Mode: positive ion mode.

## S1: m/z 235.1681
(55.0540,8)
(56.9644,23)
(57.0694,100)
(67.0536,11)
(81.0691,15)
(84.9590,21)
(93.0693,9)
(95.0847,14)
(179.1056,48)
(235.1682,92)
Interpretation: Tentatively 3,5-Ditert-butyl-4-hydroxybenzaldehyde, CC(C)(C)c1cc(C=O)cc(C(C)(C)C)c1O or a related isomer (C15H22O2, [M+H]+). RT = 6.7 min.
Chance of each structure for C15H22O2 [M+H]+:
3,5-Ditert-butyl-4-hydroxybenzaldehyde, CC(C)(C)c1cc(C=O)cc(C(C)(C)C)c1O: 0.36
3,5-Di-tert-butylsalicylaldehyde, CC(C)(C)c1cc(C=O)c(O)c(C(C)(C)C)c1: 0.12
something else: 0.52
Assigned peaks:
55.0540 = C4H7+
57.0694 = C4H9+
67.0536 = C5H7+
81.0691 = C6H9+
93.0693 = C7H9+
95.0847 = C7H11+
179.1056 = C11H15O2+
235.1682 = precursor

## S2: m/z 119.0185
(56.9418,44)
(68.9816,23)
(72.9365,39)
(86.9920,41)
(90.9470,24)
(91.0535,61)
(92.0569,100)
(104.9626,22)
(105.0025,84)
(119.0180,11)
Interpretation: Reads as magnesium adduct ion (MgC2H7O4+). This scan alone may not settle the call. RT = 6.7 min

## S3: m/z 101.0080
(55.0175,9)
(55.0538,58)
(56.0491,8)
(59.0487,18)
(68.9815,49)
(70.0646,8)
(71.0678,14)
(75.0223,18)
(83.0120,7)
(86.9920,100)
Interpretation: Reads as magnesium adduct ion (MgC2H5O3+). RT = 6.7 min

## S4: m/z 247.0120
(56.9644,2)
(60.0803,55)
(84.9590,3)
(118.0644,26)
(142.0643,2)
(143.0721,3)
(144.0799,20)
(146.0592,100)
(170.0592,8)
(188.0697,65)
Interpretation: Reads as calcium adduct ion (CaC8H10NO4Na+). RT = 6.7 min

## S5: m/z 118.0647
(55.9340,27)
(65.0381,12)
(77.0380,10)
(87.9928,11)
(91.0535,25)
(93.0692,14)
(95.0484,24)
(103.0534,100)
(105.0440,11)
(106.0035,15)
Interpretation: The ion is C8H8N+. This scan alone may not settle the call. RT = 6.7 min

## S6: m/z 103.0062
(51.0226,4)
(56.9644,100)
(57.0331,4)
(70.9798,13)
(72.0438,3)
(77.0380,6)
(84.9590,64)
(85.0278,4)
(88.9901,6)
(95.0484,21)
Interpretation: Likely inorganic or metal-containing ion. RT = 6.7 min

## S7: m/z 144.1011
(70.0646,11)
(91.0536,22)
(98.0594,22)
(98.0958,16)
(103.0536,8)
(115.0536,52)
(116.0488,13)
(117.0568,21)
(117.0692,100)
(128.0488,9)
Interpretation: The ion is C7H14NO2+. This scan alone may not settle the call. RT = 6.7 min

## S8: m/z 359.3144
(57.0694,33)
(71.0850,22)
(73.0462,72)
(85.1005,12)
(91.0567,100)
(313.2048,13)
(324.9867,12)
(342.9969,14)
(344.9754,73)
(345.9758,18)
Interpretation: The ion is C21H43O4+. Some main peaks are unassigned, so the spectrum may be mixed. RT = 6.7 min

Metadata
Organism or sample type: Homo sapiens
Mass spectrometer: Orbitrap Fusion Lumos
Preparation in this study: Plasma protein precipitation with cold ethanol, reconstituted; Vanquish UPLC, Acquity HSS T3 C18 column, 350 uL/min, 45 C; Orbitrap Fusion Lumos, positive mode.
This injection: material: plasma (NIST RM 8231 suite); extract: cold ethanol protein precipitation; method: C18 HSS T3, positive mode; group: suite 2 material C
Dataset: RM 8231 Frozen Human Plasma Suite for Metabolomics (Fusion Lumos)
